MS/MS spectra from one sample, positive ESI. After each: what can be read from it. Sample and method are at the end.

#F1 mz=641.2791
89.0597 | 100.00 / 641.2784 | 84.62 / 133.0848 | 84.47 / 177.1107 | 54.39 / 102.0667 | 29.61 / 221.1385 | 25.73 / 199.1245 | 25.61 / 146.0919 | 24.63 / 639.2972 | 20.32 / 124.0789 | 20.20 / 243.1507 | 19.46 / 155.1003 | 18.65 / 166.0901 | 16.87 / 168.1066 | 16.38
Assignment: Tentative composition C29H46NaO14+. A better scan would help confirm this. tR 5.3 min.
Fragment ions: 641.2784 = precursor; 89.0597 = C4H9O2+

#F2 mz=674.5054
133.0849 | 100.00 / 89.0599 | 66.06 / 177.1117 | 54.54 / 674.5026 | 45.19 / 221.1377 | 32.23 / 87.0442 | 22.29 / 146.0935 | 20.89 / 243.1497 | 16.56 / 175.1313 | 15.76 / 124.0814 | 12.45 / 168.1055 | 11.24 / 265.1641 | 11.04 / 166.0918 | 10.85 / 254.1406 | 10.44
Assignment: Tentatively PPG (11), CC(O)COC(C)COC(C)COC(C)COC(C)COC(C)COC(C)COC(C)COC(C)COC(C)COC(C)CO (C33H68O12, [M+NH4]+). A better scan would help confirm this. tR 5.3 min.
Fragment ions: 674.5026 = precursor; 265.1641 = C12H25O6+; 175.1313 = C9H19O3+; 89.0599 = C4H9O2+; 87.0442 = C4H7O2+
Chance of each structure for C33H68O12 [M+NH4]+: PPG (11), CC(O)COC(C)COC(C)COC(C)COC(C)COC(C)COC(C)COC(C)COC(C)COC(C)COC(C)CO 56%; none of these 44%

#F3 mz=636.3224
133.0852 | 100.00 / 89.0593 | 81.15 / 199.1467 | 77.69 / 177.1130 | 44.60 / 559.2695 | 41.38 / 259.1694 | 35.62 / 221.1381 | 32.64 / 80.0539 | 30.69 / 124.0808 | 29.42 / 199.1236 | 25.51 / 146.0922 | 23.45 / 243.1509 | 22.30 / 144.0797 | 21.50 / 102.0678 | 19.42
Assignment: Tentative composition C29H50NO14+. This ion alone may not settle the call. tR 5.3 min.
Fragment ions: 559.2695 = C27H43O12+ (loss of C2H7NO2); 259.1694 = C17H23O2+; 199.1467 = C15H19+; 89.0593 = C4H9O2+

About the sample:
Sample origin: Homo sapiens
Mass spectrometer: maXis impact HD
Preparation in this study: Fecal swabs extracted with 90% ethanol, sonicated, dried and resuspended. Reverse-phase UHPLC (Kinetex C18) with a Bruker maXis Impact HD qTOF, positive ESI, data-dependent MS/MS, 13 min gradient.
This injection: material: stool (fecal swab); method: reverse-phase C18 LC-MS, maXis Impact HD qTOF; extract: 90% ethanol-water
Study: American Gut Phase 1 - Metabolomics
